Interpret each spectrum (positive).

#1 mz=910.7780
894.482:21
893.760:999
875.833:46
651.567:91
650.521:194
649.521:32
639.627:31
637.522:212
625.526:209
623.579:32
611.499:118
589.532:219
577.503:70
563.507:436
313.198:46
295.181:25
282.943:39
Ion formula probably C58H104NO6+. RT 4001 s.

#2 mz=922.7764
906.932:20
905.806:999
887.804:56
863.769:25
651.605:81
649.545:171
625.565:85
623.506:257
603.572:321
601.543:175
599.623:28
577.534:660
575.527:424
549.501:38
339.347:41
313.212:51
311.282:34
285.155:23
Ion formula probably C59H104NO6+. RT 3991 s.

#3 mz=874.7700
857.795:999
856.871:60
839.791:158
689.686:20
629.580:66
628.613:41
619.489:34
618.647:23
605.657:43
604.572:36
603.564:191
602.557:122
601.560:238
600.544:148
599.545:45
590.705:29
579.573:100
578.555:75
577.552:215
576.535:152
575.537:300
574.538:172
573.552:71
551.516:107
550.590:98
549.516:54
Ion formula probably C55H102NO6+. What was isolated is the M+2 isotope of that ion. RT 3998 s.

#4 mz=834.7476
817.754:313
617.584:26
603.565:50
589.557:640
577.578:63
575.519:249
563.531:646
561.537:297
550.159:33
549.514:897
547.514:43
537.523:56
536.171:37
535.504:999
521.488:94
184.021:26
Ion formula probably C52H100NO6+. RT 4002 s.

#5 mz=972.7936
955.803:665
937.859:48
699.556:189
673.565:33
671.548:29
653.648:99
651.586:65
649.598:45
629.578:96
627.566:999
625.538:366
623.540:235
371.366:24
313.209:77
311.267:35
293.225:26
Ion formula probably C63H106NO6+. This scan alone may not settle the call. RT 3984 s.
Peak assignments: 699.556 C47H73NO3+•; 651.586 C41H79O5+; 627.566 C42H75O3+; 625.538 C38H73O6+; 623.540 C45H69N+•

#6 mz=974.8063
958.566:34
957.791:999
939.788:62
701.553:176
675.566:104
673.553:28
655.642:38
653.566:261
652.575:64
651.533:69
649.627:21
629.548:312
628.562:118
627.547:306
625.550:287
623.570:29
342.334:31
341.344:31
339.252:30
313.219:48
Ion formula probably C63H108NO6+. This scan alone may not settle the call. RT 4004 s.
Peak assignments: 701.553 C43H75NO6+•; 675.566 C46H75O3+; 653.566 C40H77O6+; 651.533 C43H71O4+; 628.562 C41H74NO3+; 627.547 C45H71O+; 625.550 C42H73O3+

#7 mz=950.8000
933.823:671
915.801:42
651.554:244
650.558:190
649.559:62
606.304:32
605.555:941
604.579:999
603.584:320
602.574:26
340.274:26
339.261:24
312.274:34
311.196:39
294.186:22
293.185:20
Ion formula probably C61H106NO6+. What was isolated is the M+2 isotope of that ion. RT 4000 s.

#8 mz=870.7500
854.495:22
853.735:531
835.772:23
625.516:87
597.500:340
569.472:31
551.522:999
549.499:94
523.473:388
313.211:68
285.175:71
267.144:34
Ion formula probably C55H100NO6+. RT 3992 s.
Peak assignments: 625.516 C41H69O4+; 549.499 C39H65O+; 523.473 C36H61NO+•

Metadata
Organism or sample type: Homo sapiens
Mass spectrometer: LTQ Orbitrap Velos
Preparation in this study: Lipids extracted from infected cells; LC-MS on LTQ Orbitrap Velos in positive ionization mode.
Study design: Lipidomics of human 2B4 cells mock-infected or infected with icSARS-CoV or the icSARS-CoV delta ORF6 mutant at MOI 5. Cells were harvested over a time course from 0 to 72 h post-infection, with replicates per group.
Material: cells
Treatment: icSARS-CoV delta ORF6 mutant infection
Time: 0 h post-infection
Dose: MOI 5
Strain: 2B4
Method: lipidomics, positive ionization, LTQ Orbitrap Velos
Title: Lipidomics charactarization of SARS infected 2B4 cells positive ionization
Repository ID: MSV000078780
